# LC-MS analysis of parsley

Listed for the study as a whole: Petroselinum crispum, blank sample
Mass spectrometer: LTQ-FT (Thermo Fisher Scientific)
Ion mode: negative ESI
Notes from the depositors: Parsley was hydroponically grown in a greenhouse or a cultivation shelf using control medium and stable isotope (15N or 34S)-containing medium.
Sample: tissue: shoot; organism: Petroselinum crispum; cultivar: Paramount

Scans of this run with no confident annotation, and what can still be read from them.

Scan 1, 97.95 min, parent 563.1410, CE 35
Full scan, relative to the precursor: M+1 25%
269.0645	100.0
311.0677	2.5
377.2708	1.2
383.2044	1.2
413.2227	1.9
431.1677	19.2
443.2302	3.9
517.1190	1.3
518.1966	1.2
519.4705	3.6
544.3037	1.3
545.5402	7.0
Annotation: Ion formula C26H27O14-; adduct and structure open. A better scan would help confirm this.

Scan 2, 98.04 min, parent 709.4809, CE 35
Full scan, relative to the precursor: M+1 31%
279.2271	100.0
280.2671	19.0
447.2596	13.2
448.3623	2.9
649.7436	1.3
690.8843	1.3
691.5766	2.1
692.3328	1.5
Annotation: Best ion formula, uncertain: C40H70O8P-. A better scan would help confirm this.

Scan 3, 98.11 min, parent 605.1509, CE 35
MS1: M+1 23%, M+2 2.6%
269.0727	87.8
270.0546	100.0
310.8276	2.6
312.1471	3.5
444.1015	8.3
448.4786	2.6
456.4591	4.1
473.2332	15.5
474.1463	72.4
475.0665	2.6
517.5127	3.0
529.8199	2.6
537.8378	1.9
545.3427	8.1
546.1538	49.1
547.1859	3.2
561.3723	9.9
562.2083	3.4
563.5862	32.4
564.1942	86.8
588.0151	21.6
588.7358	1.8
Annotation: Best ion formula, uncertain: C28H29O15-. A better scan would help confirm this. Some main peaks are unassigned, so the spectrum may be mixed.

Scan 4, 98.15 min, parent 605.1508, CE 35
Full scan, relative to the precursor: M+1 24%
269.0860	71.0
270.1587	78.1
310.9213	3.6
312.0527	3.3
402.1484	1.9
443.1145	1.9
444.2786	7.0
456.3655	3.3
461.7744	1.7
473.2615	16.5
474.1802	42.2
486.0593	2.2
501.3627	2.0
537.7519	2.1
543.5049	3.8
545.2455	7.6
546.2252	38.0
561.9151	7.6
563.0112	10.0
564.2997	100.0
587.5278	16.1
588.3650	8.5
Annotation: Best ion formula, uncertain: C28H29O15-. Some main peaks are unassigned, so the spectrum may be mixed.

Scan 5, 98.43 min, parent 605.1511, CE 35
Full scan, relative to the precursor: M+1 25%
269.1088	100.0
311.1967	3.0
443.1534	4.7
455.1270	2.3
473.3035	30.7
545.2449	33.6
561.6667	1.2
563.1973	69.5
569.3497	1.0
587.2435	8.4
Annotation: Best ion formula, uncertain: C28H29O15-. A better scan would help confirm this. Some main peaks are unassigned, so the spectrum may be mixed.

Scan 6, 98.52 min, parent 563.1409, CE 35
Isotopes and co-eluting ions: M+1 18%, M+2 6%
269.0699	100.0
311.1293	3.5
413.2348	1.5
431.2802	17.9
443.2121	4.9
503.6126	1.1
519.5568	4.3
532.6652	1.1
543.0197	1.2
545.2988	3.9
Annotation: Ion formula C26H27O14-; adduct and structure open. A better scan would help confirm this. Some main peaks are unassigned, so the spectrum may be mixed.

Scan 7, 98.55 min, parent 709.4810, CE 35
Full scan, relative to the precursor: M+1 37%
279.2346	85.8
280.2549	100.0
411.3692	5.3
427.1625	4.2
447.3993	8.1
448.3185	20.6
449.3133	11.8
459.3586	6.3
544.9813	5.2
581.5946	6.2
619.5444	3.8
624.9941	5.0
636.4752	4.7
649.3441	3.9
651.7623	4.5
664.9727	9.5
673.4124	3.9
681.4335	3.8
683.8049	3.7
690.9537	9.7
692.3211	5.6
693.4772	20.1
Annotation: Best ion formula, uncertain: C40H70O8P-. Some main peaks are unassigned, so the spectrum may be mixed.

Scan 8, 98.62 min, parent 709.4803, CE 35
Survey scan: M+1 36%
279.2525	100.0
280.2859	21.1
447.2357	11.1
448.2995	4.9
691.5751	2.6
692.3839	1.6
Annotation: Best ion formula, uncertain: C40H70O8P-. A better scan would help confirm this. Some main peaks are unassigned, so the spectrum may be mixed.

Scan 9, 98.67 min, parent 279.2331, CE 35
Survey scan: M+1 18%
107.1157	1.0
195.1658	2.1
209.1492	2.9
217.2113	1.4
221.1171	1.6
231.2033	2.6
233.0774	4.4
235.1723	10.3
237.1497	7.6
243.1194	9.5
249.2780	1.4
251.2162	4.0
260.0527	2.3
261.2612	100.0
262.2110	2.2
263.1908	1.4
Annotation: Best ion formula, uncertain: C18H31O2-. This ion alone may not settle the call. Some main peaks are unassigned, so the spectrum may be mixed.

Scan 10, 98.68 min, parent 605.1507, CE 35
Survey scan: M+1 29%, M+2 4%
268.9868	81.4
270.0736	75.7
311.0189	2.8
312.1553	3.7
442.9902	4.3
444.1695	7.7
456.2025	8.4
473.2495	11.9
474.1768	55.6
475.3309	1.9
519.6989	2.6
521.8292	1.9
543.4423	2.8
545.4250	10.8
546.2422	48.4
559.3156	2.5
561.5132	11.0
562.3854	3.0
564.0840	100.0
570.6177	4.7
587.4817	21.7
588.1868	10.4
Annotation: Best ion formula, uncertain: C28H29O15-. A better scan would help confirm this. Some main peaks are unassigned, so the spectrum may be mixed.

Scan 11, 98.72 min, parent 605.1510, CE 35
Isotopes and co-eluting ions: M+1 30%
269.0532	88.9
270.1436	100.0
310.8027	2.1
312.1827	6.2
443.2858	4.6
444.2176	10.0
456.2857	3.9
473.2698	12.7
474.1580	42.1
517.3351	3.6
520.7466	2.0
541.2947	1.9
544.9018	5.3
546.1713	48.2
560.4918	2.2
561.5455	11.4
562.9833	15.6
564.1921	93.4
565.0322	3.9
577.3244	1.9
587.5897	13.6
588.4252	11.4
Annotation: Best ion formula, uncertain: C28H29O15-. A better scan would help confirm this. Some main peaks are unassigned, so the spectrum may be mixed.

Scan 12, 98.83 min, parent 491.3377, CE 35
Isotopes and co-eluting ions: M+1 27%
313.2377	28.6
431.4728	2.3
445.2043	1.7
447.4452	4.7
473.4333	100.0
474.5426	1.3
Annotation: Best ion formula, uncertain: C29H47O6-. Some main peaks are unassigned, so the spectrum may be mixed.

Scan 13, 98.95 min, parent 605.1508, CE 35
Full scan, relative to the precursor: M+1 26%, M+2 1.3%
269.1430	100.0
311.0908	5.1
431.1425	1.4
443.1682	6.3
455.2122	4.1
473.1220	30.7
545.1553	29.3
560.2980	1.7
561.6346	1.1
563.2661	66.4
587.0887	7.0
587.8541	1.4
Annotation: Best ion formula, uncertain: C28H29O15-. A better scan would help confirm this. Some main peaks are unassigned, so the spectrum may be mixed.

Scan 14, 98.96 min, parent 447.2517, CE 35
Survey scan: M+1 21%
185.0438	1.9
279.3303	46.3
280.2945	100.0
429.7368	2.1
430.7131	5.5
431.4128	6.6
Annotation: Ion formula C22H40O7P-; adduct and structure open. A better scan would help confirm this. Some main peaks are unassigned, so the spectrum may be mixed.

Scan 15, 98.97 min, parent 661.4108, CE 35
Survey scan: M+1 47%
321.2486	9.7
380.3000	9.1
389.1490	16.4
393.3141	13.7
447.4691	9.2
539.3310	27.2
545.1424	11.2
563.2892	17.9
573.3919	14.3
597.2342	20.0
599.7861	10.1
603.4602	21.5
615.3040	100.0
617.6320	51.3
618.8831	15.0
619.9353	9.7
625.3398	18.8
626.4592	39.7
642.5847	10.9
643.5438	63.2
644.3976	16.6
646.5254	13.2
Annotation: Best ion formula, uncertain: C41H57O7-. A better scan would help confirm this. Some main peaks are unassigned, so the spectrum may be mixed.

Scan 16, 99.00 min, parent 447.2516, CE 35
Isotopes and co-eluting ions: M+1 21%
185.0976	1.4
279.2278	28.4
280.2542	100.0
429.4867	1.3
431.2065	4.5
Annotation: Ion formula C22H40O7P-; adduct and structure open. A better scan would help confirm this.

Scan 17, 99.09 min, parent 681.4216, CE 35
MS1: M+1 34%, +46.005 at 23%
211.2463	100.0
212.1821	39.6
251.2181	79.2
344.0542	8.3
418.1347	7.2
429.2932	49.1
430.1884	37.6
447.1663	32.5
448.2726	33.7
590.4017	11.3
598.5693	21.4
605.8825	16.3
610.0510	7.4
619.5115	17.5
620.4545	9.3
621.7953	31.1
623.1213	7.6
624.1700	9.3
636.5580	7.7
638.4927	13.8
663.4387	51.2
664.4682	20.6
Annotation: Best ion formula, uncertain: C37H61O11-. A better scan would help confirm this. Some main peaks are unassigned, so the spectrum may be mixed.

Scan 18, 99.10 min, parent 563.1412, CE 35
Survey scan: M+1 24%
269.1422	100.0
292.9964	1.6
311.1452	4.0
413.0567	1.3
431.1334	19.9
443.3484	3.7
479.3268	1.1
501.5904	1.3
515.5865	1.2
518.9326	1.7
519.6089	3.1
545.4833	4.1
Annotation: Ion formula C26H27O14-; adduct and structure open. A better scan would help confirm this. Some main peaks are unassigned, so the spectrum may be mixed.

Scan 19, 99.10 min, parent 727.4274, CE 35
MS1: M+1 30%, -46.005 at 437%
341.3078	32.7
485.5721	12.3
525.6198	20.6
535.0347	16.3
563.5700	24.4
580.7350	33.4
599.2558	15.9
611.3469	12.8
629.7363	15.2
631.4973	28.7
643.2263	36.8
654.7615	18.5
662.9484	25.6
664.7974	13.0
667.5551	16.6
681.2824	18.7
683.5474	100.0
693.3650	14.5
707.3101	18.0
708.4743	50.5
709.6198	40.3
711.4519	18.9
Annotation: Best ion formula, uncertain: C38H63O13-. This ion alone may not settle the call. Some main peaks are unassigned, so the spectrum may be mixed.

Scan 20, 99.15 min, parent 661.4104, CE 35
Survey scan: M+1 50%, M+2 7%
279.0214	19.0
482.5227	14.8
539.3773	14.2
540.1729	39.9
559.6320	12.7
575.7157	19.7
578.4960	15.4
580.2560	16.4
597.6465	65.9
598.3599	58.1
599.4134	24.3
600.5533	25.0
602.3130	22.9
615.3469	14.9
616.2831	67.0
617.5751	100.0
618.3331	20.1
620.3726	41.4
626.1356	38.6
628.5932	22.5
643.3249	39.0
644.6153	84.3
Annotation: Best ion formula, uncertain: C41H57O7-. A better scan would help confirm this. Some main peaks are unassigned, so the spectrum may be mixed.

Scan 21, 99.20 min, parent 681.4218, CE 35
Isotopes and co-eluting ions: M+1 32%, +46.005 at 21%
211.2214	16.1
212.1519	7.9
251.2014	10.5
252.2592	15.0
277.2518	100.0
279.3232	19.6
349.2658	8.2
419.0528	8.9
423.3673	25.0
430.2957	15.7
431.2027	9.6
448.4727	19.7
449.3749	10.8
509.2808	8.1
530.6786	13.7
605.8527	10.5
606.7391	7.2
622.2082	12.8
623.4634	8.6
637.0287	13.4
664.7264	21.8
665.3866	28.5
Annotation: Best ion formula, uncertain: C37H61O11-. A better scan would help confirm this.

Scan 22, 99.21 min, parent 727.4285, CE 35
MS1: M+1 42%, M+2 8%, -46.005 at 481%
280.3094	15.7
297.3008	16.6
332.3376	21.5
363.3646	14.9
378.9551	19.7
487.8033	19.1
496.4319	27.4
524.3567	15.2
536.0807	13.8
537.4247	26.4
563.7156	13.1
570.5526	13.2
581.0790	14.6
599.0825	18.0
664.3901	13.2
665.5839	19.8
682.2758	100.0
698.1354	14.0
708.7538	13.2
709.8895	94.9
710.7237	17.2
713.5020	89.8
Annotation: Best ion formula, uncertain: C38H63O13-. This ion alone may not settle the call. Some main peaks are unassigned, so the spectrum may be mixed.
